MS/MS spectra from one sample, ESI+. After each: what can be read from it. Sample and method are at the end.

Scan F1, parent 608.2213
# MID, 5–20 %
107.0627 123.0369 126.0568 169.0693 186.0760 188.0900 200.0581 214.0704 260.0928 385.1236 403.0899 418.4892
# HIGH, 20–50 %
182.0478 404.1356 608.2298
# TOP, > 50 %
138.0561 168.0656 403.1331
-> Ion formula probably C25H38NO16+. A better scan would help confirm this. Eluted at 36 s.

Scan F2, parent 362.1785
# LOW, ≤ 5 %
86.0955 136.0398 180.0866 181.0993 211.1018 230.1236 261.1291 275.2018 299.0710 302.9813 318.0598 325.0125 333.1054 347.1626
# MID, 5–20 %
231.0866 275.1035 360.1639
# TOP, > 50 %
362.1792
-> Fragments with one fitting formula: 86.0955 C5H12N+. Formula: undetermined. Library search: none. Eluted at 139 s.

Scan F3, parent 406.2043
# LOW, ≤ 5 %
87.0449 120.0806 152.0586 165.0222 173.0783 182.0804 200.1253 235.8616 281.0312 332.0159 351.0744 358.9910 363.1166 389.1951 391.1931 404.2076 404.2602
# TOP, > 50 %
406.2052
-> Fragments with one fitting formula: 120.0806 C8H10N+, 87.0449 C4H7O2+. Formula: undetermined. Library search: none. Eluted at 147 s.

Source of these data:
Organism or sample type: Homo sapiens
MS platform: maXis
Study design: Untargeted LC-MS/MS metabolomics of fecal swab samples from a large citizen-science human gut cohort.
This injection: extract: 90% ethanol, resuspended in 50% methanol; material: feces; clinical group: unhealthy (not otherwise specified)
Data set: AmericanGut3K dataset
Tags: Fecal
Accession: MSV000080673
